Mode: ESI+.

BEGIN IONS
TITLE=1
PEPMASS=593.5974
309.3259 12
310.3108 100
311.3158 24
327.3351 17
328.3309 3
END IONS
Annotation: Tentative composition C38H77N2O2+. This scan alone may not settle the call. (p = 0.70). Observed at 9.5 min.
Candidates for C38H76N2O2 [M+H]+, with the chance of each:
CCCCCCCCCCCCCCCCCC(=O)NCCNC(=O)CCCCCCCCCCCCCCCCC 0.32
CC(C)CCCCCCCCCCCCCCC(=O)NCCNC(=O)CCCCCCCCCCCCCCC(C)C 0.03
other 0.65

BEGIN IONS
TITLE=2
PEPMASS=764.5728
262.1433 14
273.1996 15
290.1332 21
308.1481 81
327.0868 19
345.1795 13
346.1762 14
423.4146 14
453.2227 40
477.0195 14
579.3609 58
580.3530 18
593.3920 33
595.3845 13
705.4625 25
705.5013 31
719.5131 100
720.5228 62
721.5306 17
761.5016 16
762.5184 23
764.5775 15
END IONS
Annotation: Losses from the precursor: C2H7N to 719.5131, C3H9N to 705.5013. No confident formula. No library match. Observed at 9.5 min.

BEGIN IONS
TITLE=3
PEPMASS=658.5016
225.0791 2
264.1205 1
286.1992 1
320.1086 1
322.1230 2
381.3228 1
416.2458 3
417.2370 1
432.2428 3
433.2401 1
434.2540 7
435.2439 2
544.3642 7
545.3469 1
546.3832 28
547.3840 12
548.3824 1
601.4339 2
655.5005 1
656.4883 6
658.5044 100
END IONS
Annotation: Formula candidates: C40H68NO6+ 0.34. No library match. Observed at 9.5 min.

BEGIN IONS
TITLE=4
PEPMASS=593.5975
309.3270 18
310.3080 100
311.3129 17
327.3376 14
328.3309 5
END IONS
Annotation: Tentative composition C38H77N2O2+. This scan alone may not settle the call. Observed at 9.5 min.

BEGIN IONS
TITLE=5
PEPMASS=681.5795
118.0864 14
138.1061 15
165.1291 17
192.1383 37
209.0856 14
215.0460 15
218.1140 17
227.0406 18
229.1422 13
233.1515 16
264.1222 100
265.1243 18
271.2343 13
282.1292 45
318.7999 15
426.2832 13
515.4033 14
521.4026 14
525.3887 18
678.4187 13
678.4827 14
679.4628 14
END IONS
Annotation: By mass alone: 118.0864 C5H12NO2+. No confident formula. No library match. Observed at 9.6 min.

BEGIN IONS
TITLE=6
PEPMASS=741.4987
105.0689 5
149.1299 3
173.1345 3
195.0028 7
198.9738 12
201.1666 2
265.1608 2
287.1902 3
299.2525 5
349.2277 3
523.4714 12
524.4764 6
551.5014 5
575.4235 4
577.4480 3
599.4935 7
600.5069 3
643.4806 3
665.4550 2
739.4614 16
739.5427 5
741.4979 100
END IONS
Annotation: No confident formula. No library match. Observed at 9.6 min.

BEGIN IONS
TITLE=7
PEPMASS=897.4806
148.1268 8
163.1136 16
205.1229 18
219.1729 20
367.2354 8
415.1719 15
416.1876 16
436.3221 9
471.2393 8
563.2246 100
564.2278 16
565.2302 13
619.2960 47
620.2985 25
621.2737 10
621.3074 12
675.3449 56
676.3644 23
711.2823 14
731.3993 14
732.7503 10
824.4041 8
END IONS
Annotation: Tentative composition C53H69O12+. (p = 0.57). Observed at 9.8 min.
Candidates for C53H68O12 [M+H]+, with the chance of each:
CC(C)(C)c1cc(CCC(=O)OCC(COC(=O)CCc2ccc(O)cc2)(COC(=O)CCc2ccc(O)cc2)COC(=O)CCc2cc(C(C)(C)C)c(O)c(C(C)(C)C)c2)ccc1O (in silico) 0.14
other 0.86

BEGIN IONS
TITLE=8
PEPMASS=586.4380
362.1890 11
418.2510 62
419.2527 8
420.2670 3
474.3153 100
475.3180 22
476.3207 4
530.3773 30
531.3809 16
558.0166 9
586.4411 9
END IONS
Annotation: Losses from the precursor: C4H8 to 530.3773. Ion C36H61NO3P+, likely [M+H]+ of C36H60NO3P; structure open. Likely class: Benzene and substituted derivatives. (p = 0.80). Observed at 9.8 min.
Candidates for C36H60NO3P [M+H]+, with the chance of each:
CCCCN(CCCC)P(=O)(Oc1ccc(C(C)(C)C)cc1C(C)(C)C)Oc1ccc(C(C)(C)C)cc1C(C)(C)C (in silico) 0.11
CC(C)(C)c1cc(C(C)(C)C)c(OP(N)(=O)Oc2c(C(C)(C)C)cc(C(C)(C)C)cc2C(C)(C)C)c(C(C)(C)C)c1 (in silico) 0.03
other 0.86

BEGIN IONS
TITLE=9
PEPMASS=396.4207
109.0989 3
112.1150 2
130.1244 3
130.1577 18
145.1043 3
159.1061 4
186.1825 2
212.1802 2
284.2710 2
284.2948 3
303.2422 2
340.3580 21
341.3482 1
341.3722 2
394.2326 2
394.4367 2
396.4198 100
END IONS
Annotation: Losses from the precursor: C4H8 to 340.3580. Tentative composition C26H54NO+. This scan alone may not settle the call. Observed at 9.8 min.

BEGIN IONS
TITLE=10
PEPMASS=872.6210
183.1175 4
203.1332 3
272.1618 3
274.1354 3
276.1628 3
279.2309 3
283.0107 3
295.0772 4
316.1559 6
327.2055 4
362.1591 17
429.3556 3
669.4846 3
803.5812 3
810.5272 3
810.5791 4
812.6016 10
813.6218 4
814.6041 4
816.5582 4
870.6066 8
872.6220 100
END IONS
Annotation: Losses from the precursor: C4H8 to 816.5582, C2H4O2 to 812.6016. No confident formula. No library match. Observed at 9.9 min.

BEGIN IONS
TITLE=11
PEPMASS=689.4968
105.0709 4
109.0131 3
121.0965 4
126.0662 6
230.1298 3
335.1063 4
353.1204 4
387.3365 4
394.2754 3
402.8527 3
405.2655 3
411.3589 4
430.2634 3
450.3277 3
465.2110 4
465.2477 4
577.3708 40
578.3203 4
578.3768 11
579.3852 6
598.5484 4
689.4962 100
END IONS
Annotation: By mass alone: 121.0965 C4H13N2O2+, 105.0709 C8H9+. No confident formula. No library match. Observed at 9.9 min.

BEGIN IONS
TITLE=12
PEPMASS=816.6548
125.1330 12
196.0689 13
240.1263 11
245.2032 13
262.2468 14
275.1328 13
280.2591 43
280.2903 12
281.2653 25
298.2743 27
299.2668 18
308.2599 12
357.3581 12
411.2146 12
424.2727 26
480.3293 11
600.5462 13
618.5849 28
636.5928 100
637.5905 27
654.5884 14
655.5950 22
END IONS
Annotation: Losses from the precursor: C6H12O6 to 636.5928. Likely the lipid HexCer 40:1;O4 (C46H89NO10, [M+H]+). (p = 0.75). Observed at 10.0 min.

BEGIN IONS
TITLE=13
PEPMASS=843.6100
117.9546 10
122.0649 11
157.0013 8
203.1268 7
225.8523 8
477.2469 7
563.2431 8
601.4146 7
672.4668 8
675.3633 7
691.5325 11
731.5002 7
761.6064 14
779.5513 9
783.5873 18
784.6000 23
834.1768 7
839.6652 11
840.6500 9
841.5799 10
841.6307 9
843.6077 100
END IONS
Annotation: Losses from the precursor: C2H4O2 to 783.5873. No confident formula. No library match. Observed at 10.0 min.

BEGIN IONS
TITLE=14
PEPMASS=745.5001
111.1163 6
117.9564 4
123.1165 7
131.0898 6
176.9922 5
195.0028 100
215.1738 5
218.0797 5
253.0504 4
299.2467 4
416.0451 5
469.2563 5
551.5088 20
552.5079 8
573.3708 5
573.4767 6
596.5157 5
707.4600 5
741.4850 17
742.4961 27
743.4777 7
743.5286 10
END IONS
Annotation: Tentative composition C38H75NaO10P+. Observed at 10.1 min.

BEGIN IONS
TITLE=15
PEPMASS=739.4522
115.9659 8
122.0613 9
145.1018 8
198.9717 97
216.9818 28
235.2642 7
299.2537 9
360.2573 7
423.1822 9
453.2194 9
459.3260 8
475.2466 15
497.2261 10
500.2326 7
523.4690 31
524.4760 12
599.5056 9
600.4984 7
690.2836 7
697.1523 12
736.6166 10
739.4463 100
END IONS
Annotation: By mass alone: 145.1018 C11H13+, 122.0613 C7H8NO+. No confident formula. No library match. Observed at 10.2 min.

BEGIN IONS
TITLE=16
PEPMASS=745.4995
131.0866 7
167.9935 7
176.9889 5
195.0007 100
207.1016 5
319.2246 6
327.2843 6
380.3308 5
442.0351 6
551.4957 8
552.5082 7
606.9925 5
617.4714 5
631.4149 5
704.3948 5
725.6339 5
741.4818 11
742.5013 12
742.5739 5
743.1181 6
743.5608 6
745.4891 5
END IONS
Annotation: Ion C38H75NaO10P+, likely [M+Na]+ of C38H75O10P; structure open. Likely class: Glycerophospholipids. (p = 0.79). Observed at 10.2 min.

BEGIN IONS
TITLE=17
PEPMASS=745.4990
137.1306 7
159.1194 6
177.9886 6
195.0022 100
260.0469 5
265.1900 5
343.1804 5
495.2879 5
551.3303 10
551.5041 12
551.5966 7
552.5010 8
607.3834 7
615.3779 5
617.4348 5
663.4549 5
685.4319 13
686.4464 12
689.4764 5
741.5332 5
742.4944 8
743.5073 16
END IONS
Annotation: Ion C38H75NaO10P+, likely [M+Na]+ of C38H75O10P; structure open. Likely class: Glycerophospholipids. (p = 0.82). Observed at 10.4 min.

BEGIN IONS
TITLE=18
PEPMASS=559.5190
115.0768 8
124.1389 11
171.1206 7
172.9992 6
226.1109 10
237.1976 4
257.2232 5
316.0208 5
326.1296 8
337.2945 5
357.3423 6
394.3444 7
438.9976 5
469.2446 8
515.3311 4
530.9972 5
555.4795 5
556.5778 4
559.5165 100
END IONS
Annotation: Tentative composition C34H68N2NaO2+. Another ion of the same compound would help confirm this. Observed at 10.4 min.

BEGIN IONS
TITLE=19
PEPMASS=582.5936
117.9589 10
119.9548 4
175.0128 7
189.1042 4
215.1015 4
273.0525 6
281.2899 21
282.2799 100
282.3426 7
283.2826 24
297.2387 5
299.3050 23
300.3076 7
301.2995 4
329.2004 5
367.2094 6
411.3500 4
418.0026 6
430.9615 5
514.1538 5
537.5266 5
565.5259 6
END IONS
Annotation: Tentative composition C36H76N3O2+. This scan alone may not settle the call. (p = 0.69). Observed at 10.5 min.
Candidates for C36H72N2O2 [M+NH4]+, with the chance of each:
N-[2-(hexadecanoylamino)ethyl]octadecanamide, CCCCCCCCCCCCCCCCCC(=O)NCCNC(=O)CCCCCCCCCCCCCCC 0.30
other 0.70

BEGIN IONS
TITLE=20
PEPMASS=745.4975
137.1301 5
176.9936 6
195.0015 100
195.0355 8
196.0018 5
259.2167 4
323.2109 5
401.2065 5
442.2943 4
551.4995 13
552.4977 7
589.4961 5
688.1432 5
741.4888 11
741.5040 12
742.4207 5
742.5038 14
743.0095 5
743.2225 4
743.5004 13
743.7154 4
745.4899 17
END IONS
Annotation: Composition C38H75NaO10P+; not identified further. Observed at 10.5 min.

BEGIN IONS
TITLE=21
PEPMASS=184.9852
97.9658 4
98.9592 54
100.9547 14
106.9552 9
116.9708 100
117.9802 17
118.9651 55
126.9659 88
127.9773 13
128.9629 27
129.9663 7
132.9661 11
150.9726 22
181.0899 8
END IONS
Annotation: Reads as inorganic or metal-containing ion. (p = 0.80). Observed at 10.6 min.

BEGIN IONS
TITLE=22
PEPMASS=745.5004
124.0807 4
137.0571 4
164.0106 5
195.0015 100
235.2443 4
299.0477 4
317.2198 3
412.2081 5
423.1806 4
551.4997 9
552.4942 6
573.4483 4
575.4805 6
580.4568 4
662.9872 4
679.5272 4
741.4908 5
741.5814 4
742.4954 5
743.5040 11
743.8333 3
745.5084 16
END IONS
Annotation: Tentative composition C38H75NaO10P+. Observed at 10.6 min.

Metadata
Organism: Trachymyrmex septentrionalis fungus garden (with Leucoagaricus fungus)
Mass spectrometer: maXis
Method: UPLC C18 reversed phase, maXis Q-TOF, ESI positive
Material: fungus garden
Latitude and longitude as deposited: 34.92 N, 79.35 W
Setting: North Carolina (colony collection site)
Extract: dichloromethane-methanol 2:1
Health: healthy
Study: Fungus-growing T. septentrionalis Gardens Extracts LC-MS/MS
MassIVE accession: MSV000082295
